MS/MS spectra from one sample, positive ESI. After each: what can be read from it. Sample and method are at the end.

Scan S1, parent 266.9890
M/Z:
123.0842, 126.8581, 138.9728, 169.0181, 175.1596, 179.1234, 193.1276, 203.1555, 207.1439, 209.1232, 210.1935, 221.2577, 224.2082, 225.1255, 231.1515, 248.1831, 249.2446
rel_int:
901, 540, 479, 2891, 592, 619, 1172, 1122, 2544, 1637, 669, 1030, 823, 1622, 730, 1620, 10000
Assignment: Reads as inorganic or metal-containing ion. This scan alone may not settle the call. Confidence 0.78. RT 4562 s.

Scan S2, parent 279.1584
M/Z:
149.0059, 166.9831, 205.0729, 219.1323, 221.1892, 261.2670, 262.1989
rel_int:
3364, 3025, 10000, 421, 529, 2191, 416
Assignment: The ion is C16H23O4+. This scan alone may not settle the call. Much of the strong signal is not assigned to this ion. RT 4564 s.

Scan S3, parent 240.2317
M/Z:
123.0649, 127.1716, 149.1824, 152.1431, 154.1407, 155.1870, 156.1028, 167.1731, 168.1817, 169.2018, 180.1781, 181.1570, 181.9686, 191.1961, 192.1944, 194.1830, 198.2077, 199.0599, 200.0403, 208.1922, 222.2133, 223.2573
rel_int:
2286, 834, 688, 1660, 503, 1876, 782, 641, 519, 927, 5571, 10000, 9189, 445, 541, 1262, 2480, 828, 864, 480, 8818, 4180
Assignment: Best ion formula, uncertain: C15H30NO+. This scan alone may not settle the call. Much of the strong signal is not assigned to this ion. RT 4565 s.

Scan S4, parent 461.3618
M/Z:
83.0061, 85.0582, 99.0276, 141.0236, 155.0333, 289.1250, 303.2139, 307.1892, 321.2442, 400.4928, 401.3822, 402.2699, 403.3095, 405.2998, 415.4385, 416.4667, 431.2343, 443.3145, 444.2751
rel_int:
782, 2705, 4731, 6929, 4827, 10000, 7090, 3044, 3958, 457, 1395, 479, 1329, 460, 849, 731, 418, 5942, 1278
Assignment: Best ion formula, uncertain: C29H49O4+. This scan alone may not settle the call. Much of the strong signal is not assigned to this ion. RT 4572 s.

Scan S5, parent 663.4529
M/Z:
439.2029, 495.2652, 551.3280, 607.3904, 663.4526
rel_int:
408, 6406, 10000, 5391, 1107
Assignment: Likely Tris(2,4-di-tert-butylphenyl)phosphate, CC(C)(C)c1ccc(OP(=O)(Oc2ccc(C(C)(C)C)cc2C(C)(C)C)Oc2ccc(C(C)(C)C)cc2C(C)(C)C)c(C(C)(C)C)c1 (C42H63O4P, [M+H]+). Likely class: Organic phosphoric acids and derivatives. Confidence 0.80. RT 4580 s.
Peak assignments: 663.4526 precursor; 607.3904 C38H56O4P+ loss of C4H8; 551.3280 C34H48O4P+; 495.2652 C30H40O4P+; 439.2029 C26H32O4P+
Possible structures for C42H63O4P [M+H]+ (probability): 0.80 Tris(2,4-di-tert-butylphenyl)phosphate, CC(C)(C)c1ccc(OP(=O)(Oc2ccc(C(C)(C)C)cc2C(C)(C)C)Oc2ccc(C(C)(C)C)cc2C(C)(C)C)c(C(C)(C)C)c1; 0.04 tris(3,5-ditert-butylphenyl) phosphate, CC(C)(C)c1cc(OP(=O)(Oc2cc(C(C)(C)C)cc(C(C)(C)C)c2)Oc2cc(C(C)(C)C)cc(C(C)(C)C)c2)cc(C(C)(C)C)c1; 0.16 none of these

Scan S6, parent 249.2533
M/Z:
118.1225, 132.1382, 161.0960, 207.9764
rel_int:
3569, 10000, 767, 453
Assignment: Low-mass fragments fit 132.1382 C7H18NO+, 118.1225 C6H16NO+. Formula: undetermined. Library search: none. RT 4585 s.

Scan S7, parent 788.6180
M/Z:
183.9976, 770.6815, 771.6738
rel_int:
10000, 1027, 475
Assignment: Best ion formula, uncertain: C44H87NO8P+. This scan alone may not settle the call. Much of the strong signal is not assigned to this ion. RT 4588 s.

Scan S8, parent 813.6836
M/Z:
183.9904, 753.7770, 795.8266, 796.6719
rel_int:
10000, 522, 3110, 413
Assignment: The ion is C47H94N2O6P+. This scan alone may not settle the call. RT 4590 s.

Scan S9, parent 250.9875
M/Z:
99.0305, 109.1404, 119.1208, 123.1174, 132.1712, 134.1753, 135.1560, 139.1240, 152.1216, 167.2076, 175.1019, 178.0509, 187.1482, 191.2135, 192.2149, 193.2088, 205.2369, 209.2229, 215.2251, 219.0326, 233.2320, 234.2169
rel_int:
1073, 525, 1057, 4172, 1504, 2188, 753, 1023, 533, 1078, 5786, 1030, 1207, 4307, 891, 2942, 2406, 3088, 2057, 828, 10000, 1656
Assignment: Reads as inorganic or metal-containing ion. This scan alone may not settle the call. Confidence 0.78. RT 4603 s.

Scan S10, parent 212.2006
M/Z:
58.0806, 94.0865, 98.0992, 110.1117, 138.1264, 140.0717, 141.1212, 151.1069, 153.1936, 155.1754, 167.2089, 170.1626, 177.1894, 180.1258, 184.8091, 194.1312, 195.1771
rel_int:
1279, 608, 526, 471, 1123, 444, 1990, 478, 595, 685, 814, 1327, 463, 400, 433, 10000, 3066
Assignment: Best ion formula, uncertain: C13H26NO+. Much of the strong signal is not assigned to this ion. RT 4604 s.

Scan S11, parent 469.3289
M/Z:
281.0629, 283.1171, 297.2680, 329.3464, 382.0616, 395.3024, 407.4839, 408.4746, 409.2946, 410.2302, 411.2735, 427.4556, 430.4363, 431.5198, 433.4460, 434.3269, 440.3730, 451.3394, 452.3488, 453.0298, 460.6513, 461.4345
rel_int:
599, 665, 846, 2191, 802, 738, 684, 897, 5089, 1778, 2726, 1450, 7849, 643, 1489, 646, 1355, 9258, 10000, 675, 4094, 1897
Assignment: Best ion formula, uncertain: C28H46NaO4+. This scan alone may not settle the call. RT 4607 s.

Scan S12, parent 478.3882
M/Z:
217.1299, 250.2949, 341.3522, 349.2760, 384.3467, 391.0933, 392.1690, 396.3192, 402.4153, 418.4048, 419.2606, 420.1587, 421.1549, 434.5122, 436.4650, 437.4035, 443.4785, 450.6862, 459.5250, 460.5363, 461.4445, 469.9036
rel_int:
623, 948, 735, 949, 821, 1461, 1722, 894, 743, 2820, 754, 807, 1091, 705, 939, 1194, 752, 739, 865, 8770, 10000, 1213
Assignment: Best ion formula, uncertain: C29H52NO4+. Much of the strong signal is not assigned to this ion. RT 4611 s.

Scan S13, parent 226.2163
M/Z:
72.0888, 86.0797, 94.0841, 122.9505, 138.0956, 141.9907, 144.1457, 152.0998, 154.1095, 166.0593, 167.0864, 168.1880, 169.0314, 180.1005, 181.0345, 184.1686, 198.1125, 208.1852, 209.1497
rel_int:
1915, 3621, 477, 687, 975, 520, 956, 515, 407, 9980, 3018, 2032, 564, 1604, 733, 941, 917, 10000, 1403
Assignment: Best ion formula, uncertain: C14H28NO+. This scan alone may not settle the call. Much of the strong signal is not assigned to this ion. RT 4613 s.

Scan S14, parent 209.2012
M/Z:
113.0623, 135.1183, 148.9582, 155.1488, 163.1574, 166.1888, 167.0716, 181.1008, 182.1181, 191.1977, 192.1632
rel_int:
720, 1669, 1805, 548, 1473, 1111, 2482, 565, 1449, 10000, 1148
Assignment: The ion is C13H25N2+. This scan alone may not settle the call. Much of the strong signal is not assigned to this ion. RT 4616 s.

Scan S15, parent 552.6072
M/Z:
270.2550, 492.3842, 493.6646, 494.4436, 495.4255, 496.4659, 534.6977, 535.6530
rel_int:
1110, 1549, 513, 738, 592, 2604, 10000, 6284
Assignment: Reads as inorganic or metal-containing ion. This scan alone may not settle the call. Confidence 0.78. RT 4617 s.

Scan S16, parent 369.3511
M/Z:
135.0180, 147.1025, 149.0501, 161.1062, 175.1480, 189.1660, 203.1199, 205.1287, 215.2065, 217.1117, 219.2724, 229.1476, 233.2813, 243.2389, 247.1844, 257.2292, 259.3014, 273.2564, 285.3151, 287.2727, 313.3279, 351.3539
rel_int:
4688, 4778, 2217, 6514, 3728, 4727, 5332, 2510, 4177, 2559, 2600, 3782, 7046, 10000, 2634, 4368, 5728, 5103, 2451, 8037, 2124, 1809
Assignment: Best ion formula, uncertain: C27H45+. Much of the strong signal is not assigned to this ion. RT 4620 s.

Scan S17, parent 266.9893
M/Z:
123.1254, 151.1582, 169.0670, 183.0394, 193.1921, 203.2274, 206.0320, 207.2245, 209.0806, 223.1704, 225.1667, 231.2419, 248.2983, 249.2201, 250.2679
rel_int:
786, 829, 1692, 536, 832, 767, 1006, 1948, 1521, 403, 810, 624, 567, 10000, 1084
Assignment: Reads as inorganic or metal-containing ion. This scan alone may not settle the call. Confidence 0.78. RT 4622 s.

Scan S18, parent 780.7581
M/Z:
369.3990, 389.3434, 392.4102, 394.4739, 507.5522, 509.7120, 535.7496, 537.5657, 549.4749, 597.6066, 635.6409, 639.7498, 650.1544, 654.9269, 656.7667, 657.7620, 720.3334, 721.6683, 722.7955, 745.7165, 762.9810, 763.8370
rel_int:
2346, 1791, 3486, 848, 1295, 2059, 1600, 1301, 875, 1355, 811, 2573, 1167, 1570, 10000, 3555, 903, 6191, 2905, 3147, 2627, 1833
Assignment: Best ion formula, uncertain: C53H98NO2+. This scan alone may not settle the call. Much of the strong signal is not assigned to this ion. RT 4624 s.

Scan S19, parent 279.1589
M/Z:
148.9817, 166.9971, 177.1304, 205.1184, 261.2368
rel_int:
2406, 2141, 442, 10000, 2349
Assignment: The ion is C16H23O4+. This scan alone may not settle the call. Much of the strong signal is not assigned to this ion. RT 4625 s.

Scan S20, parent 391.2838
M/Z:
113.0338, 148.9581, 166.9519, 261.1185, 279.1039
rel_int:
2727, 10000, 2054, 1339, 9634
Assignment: Best ion formula, uncertain: C24H39O4+. This scan alone may not settle the call. Much of the strong signal is not assigned to this ion. RT 4639 s.

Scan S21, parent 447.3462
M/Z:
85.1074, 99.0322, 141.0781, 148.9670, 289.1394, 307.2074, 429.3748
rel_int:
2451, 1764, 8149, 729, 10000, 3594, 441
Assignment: Best ion formula, uncertain: C28H47O4+. This ion alone may not settle the call. Much of the strong signal is not assigned to this ion. RT 4640 s.

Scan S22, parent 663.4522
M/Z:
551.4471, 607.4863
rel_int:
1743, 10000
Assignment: The ion is C42H64O4P+. This scan alone may not settle the call. Much of the strong signal is not assigned to this ion. RT 4643 s.

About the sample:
Organism: Homo sapiens
Mass spectrometer: LTQ Orbitrap Velos
Study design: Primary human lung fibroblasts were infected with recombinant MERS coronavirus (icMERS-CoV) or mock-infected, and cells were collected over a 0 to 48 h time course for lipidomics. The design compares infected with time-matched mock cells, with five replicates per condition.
Time: 24 h
Material: primary lung fibroblasts
Method: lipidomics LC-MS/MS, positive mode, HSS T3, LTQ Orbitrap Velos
Treatment: mock infection (no virus)
Dataset: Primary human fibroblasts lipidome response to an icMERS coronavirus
